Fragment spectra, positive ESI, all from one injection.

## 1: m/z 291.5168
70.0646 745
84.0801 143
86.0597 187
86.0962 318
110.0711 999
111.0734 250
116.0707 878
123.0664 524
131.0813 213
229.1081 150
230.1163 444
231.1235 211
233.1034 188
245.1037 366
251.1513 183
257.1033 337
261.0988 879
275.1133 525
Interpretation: Low-mass fragments fit 86.0962 C5H12N+, 86.0597 C4H8NO+, 84.0801 C5H10N+, 70.0646 C4H8N+. Retention time: 3.4 min.

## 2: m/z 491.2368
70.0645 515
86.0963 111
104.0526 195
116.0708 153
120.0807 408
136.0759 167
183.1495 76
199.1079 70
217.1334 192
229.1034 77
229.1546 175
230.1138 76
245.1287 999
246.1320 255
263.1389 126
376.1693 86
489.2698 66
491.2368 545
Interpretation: Low-mass fragments fit 136.0759 C8H10NO+, 120.0807 C8H10N+, 116.0708 C5H10NO2+, 86.0963 C5H12N+, 70.0645 C4H8N+. Tentative formulas, best first: C29H35N2O3S+ (score 0.20, explains 90%). Retention time: 4.0 min.

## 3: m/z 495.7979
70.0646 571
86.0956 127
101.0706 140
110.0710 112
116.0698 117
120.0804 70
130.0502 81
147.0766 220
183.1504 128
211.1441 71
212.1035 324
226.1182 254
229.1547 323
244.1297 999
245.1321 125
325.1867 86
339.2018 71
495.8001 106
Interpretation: Low-mass fragments fit 147.0766 C5H11N2O3+, 130.0502 C5H8NO3+, 120.0804 C8H10N+, 116.0698 C5H10NO2+, 110.0710 C5H8N3+, 101.0706 C4H9N2O+, 86.0956 C5H12N+, 70.0646 C4H8N+. Retention time: 5.0 min.

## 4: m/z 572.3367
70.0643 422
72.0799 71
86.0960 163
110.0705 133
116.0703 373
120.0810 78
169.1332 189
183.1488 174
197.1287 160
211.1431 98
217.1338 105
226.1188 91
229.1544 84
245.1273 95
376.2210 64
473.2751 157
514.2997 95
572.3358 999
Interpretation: Low-mass fragments fit 120.0810 C8H10N+, 116.0703 C5H10NO2+, 110.0705 C5H8N3+, 86.0960 C5H12N+, 72.0799 C4H10N+, 70.0643 C4H8N+. Retention time: 5.2 min.

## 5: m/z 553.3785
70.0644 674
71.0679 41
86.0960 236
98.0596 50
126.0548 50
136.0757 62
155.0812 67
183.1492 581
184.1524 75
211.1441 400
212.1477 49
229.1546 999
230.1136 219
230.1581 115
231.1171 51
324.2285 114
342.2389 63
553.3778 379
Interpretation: Likely formula C28H49N5O6 ([M+H]+, ion C28H50N5O6+). The selected precursor is its M+1 isotope peak. (p = 0.92). Retention time: 5.2 min.

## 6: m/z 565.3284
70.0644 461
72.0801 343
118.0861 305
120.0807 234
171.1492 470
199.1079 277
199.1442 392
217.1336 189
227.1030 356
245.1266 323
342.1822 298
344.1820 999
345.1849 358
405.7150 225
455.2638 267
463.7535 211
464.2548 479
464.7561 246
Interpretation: Low-mass fragments fit 171.1492 C9H19N2O+, 120.0807 C8H10N+, 118.0861 C5H12NO2+, 72.0801 C4H10N+, 70.0644 C4H8N+. Retention time: 6.0 min.

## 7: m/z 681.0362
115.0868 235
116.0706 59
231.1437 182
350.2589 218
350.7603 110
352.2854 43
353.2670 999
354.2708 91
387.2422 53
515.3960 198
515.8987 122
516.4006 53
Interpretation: Low-mass fragments fit 116.0706 C5H10NO2+, 115.0868 C5H11N2O+. Retention time: 14.4 min.

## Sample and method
Sample origin: Burkholderia
MS platform: impact
Sample metadata: extract: solid-phase extraction; strain: Burkholderia ambifaria H14274; time: 24 h; medium: LB
Data set: Burkholderia trimethoprim LB
Accession: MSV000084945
